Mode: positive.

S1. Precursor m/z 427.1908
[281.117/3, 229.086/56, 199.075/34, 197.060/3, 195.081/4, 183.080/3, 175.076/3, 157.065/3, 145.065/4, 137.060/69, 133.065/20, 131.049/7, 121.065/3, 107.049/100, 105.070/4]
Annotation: Tentative composition C28H27O4+. Elutes at 233 s.
Peak formulas, by exact mass: 105.070 C8H9+ | 107.049 C7H7O+ | 131.049 C9H7O+ | 133.065 C9H9O+ | 137.060 C8H9O2+ | 145.065 C10H9O+ | 199.075 C13H11O2+ | 229.086 C14H13O3+

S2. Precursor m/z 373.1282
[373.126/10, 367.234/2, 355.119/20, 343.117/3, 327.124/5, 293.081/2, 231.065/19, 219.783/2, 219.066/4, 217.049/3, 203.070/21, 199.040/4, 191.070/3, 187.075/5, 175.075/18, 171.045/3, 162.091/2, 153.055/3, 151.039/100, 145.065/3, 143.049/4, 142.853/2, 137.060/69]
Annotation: C20H21O7+; most likely C20H20O7 as [M+H]+. No structure assigned. Elutes at 180 s.
Peak formulas, by exact mass: 137.060 C8H9O2+ | 151.039 C8H7O3+ | 175.075 C11H11O2+ | 187.075 C12H11O2+ | 199.040 C12H7O3+ | 203.070 C12H11O3+ | 231.065 C13H11O4+ | 327.124 C19H19O5+ (CH2O2 lost) | 355.119 C20H19O6+ (H2O lost) | 373.126 C20H21O7+ precursor

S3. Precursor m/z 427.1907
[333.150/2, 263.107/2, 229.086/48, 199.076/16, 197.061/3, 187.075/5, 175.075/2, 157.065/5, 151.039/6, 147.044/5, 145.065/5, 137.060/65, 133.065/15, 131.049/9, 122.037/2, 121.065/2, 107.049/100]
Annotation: Tentative composition C28H27O4+. Elutes at 225 s.
Peak formulas, by exact mass: 107.049 C7H7O+ | 131.049 C9H7O+ | 133.065 C9H9O+ | 137.060 C8H9O2+ | 145.065 C10H9O+ | 147.044 C9H7O2+ | 151.039 C8H7O3+ | 157.065 C11H9O+ | 187.075 C12H11O2+ | 199.076 C13H11O2+ | 229.086 C14H13O3+

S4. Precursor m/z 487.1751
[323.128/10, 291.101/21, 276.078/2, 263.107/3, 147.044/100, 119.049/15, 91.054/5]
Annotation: C29H27O7+; most likely C29H26O7 as [M+H]+. No structure assigned. Elutes at 216 s.
Peak formulas, by exact mass: 91.054 C7H7+ | 119.049 C8H7O+ | 147.044 C9H7O2+ | 291.101 C19H15O3+ | 323.128 C20H19O4+

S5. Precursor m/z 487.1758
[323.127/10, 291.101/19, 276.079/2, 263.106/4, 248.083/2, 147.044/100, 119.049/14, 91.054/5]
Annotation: C29H27O7+; most likely C29H26O7 as [M+H]+. No structure assigned. Elutes at 197 s.
Peak formulas, by exact mass: 91.054 C7H7+ | 119.049 C8H7O+ | 147.044 C9H7O2+ | 263.106 C18H15O2+ | 291.101 C19H15O3+ | 323.127 C20H19O4+

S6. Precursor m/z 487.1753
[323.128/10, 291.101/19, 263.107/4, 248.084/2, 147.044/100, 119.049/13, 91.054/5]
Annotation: C29H27O7+; most likely C29H26O7 as [M+H]+. No structure assigned. Elutes at 204 s.
Peak formulas, by exact mass: 91.054 C7H7+ | 119.049 C8H7O+ | 147.044 C9H7O2+ | 291.101 C19H15O3+ | 323.128 C20H19O4+

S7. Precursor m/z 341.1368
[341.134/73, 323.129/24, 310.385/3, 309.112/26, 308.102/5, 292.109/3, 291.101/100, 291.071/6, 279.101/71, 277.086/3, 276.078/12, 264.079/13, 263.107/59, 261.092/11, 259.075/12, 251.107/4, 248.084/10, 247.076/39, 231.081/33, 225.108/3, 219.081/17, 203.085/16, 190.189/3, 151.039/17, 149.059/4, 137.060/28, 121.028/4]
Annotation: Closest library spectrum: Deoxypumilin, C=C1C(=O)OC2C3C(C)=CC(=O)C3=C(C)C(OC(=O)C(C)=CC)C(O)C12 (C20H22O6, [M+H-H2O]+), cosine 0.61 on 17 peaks; too weak to name it. Elutes at 160 s.

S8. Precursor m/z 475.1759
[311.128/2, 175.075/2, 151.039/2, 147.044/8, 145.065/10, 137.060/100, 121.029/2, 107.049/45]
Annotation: Ranked ion formulas (unconfirmed): C28H27O7+ (score 0.84, explains 100%). Under C28H27O7+: fragments: 147.044 C9H7O2+, 145.065 C10H9O+, 137.060 C8H9O2+, 107.049 C7H7O+. Elutes at 220 s.

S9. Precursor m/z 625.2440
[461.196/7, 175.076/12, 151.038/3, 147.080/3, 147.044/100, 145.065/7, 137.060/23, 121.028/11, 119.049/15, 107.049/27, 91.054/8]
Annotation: Ranked ion formulas (unconfirmed): C37H37O9+ (score 0.60, explains 86%). Top candidate: [M+H]+ of C37H36O9. Under C37H37O9+: main product ions: 461.196 C28H29O6+, 175.076 C11H11O2+, 147.044 C9H7O2+, 145.065 C10H9O+, 137.060 C8H9O2+, 121.028 C7H5O2+, 119.049 C8H7O+, 107.049 C7H7O+, 91.054 C7H7+. Elutes at 231 s.

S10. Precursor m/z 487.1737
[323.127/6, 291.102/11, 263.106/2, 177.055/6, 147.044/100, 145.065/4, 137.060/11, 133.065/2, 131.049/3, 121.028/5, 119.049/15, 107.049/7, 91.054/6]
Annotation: Tentative composition C29H27O7+. A better scan would help confirm this. Elutes at 234 s.
Peak formulas, by exact mass: 91.054 C7H7+ | 107.049 C7H7O+ | 119.049 C8H7O+ | 121.028 C7H5O2+ | 137.060 C8H9O2+ | 145.065 C10H9O+ | 147.044 C9H7O2+ | 177.055 C10H9O3+ | 291.102 C19H15O3+ | 323.127 C20H19O4+

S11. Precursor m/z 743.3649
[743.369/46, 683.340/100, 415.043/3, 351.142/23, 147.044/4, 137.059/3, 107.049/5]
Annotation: [M+Na]+ of C38H56O13; probably Cucurbitacin B 2-O-beta-D-glucoside, CC(=O)OC(C)(C)C=CC(=O)C(C)(O)C1C(O)CC2(C)C3CC=C4C(CC(OC5OC(CO)C(O)C(O)C5O)C(=O)C4(C)C)C3(C)C(=O)CC12C or a near isomer. Class: Steroids and steroid derivatives. A better scan would help confirm this. Elutes at 224 s.
Candidates for C38H56O13 [M+Na]+, with the chance of each: Cucurbitacin B 2-O-beta-D-glucoside, CC(=O)OC(C)(C)C=CC(=O)C(C)(O)C1C(O)CC2(C)C3CC=C4C(CC(OC5OC(CO)C(O)C(O)C5O)C(=O)C4(C)C)C3(C)C(=O)CC12C, p=0.39 | CC(=O)OC(C)(C)C=CC(=O)C(C)(O)C1C(OC2OC(CO)C(O)C(O)C2O)CC2(C)C3CC=C4C(CC(O)C(=O)C4(C)C)C3(C)C(=O)CC12C, p=0.04 | CC(=O)OC(C)(C)C=CC(=O)C(C)(O)C1C(O)CC2(C)C3CC=C4C(CC5OC6OC(CO)C(O)C(O)C6OC5(O)C4(C)C)C3(C)C(=O)CC12C, p=0.04 | none of these, p=0.53
Peak formulas, by exact mass: 107.049 C7H7O+ | 351.142 C16H24NaO7+ | 683.340 C36H52NaO11+ (C2H4O2 lost) | 743.369 C38H56NaO13+ precursor

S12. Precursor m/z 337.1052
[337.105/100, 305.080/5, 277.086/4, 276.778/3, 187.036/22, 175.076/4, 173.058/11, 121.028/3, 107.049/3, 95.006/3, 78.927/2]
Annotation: Tentative composition C18H18NaO5+. Elutes at 203 s.
Candidates for C18H18O5 [M+Na]+, with the chance of each: COC12OCC3C(c4ccccc4)C(C=C(OC(C)=O)C31)C2=O, p=0.11 | none of these, p=0.89
Peak formulas, by exact mass: 107.049 C7H7O+ | 121.028 C7H5O2+ | 173.058 C9H10NaO2+ | 175.076 C11H11O2+ | 187.036 C9H8NaO3+ | 277.086 C18H13O3+ (H5NaO2 lost) | 337.105 C18H18NaO5+ precursor

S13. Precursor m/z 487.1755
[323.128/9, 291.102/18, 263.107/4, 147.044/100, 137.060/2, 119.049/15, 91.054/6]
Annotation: C29H27O7+; most likely C29H26O7 as [M+H]+. No structure assigned. Elutes at 211 s.
Peak formulas, by exact mass: 91.054 C7H7+ | 119.049 C8H7O+ | 147.044 C9H7O2+ | 291.102 C19H15O3+ | 323.128 C20H19O4+

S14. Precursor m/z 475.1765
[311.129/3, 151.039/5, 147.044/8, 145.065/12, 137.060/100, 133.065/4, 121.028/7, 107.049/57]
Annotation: Ranked ion formulas (unconfirmed): C28H27O7+ (score 0.52, explains 97%); C29H23N4O3+ (score 0.14, explains 100%). Under C28H27O7+: fragments: 151.039 C8H7O3+, 147.044 C9H7O2+, 145.065 C10H9O+, 137.060 C8H9O2+, 121.028 C7H5O2+, 107.049 C7H7O+. Elutes at 214 s.

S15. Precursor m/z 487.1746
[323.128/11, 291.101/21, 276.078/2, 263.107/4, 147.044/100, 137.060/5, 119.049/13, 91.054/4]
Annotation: C29H27O7+; most likely C29H26O7 as [M+H]+. No structure assigned. Elutes at 226 s.
Peak formulas, by exact mass: 91.054 C7H7+ | 119.049 C8H7O+ | 137.060 C8H9O2+ | 147.044 C9H7O2+ | 263.107 C18H15O2+ | 291.101 C19H15O3+ | 323.128 C20H19O4+

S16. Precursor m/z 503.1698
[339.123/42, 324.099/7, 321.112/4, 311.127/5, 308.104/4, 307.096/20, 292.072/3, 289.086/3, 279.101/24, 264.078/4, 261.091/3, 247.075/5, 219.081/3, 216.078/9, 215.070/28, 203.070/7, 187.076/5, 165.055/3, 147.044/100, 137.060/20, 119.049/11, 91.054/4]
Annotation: C29H27O8+; most likely C29H26O8 as [M+H]+. No structure assigned. Elutes at 221 s.
Candidates for C29H26O8 [M+H]+, with the chance of each: COc1cc(C2Oc3c(OC)cc(C=CC=O)cc3C2COC(=O)C=Cc2ccc(O)cc2)ccc1O, p=0.47 | none of these, p=0.53
Peak formulas, by exact mass: 119.049 C8H7O+ | 137.060 C8H9O2+ | 147.044 C9H7O2+ | 187.076 C12H11O2+ | 203.070 C12H11O3+ | 215.070 C13H11O3+ | 247.075 C17H11O2+ | 279.101 C18H15O3+ | 307.096 C19H15O4+ | 311.127 C19H19O4+ | 321.112 C20H17O4+ | 339.123 C20H19O5+

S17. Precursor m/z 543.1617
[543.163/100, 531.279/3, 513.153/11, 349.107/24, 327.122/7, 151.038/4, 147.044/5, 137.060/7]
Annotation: C29H28NaO9+; most likely C29H28O9 as [M+Na]+. No structure assigned. This ion alone may not settle the call. Elutes at 221 s.
Peak formulas, by exact mass: 137.060 C8H9O2+ | 147.044 C9H7O2+ | 151.038 C8H7O3+ | 349.107 C21H17O5+ | 513.153 C28H26NaO8+ (CH2O lost) | 543.163 C29H28NaO9+ precursor

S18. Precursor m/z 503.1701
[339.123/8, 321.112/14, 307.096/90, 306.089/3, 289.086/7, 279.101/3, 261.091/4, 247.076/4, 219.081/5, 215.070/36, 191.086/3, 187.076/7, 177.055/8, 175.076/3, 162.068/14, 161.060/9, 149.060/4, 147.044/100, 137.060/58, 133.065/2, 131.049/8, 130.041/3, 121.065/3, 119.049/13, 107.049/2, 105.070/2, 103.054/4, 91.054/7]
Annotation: C29H27O8+; most likely C29H26O8 as [M+H]+. No structure assigned. Elutes at 237 s.
Candidates for C29H26O8 [M+H]+, with the chance of each: COc1cc(C2Oc3c(OC)cc(C=CC=O)cc3C2COC(=O)C=Cc2ccc(O)cc2)ccc1O, p=0.47 | none of these, p=0.53
Peak formulas, by exact mass: 91.054 C7H7+ | 103.054 C8H7+ | 119.049 C8H7O+ | 131.049 C9H7O+ | 137.060 C8H9O2+ | 147.044 C9H7O2+ | 149.060 C9H9O2+ | 161.060 C10H9O2+ | 162.068 C10H10O2+• | 177.055 C10H9O3+ | 187.076 C12H11O2+ | 215.070 C13H11O3+ | 219.081 C16H11O+ | 247.076 C17H11O2+ | 289.086 C19H13O3+ | 307.096 C19H15O4+ | 321.112 C20H17O4+ | 339.123 C20H19O5+

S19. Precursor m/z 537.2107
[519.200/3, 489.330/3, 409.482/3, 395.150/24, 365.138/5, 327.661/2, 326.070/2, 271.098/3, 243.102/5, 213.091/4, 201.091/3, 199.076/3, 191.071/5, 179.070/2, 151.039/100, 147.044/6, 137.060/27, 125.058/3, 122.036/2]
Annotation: C30H33O9+; most likely C30H32O9 as [M+H]+. No structure assigned. Class: Furanoid lignans. Elutes at 189 s.
Peak formulas, by exact mass: 137.060 C8H9O2+ | 147.044 C9H7O2+ | 151.039 C8H7O3+ | 191.071 C11H11O3+ | 213.091 C14H13O2+ | 243.102 C15H15O3+ | 365.138 C22H21O5+ | 395.150 C23H23O6+

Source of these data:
Sample origin: Cucumis melo
Instrument: Q Exactive
Sample metadata: treatment: Bacillus FZB42; material: root
Data set: bacterized plants
Keywords: Bacterized plants
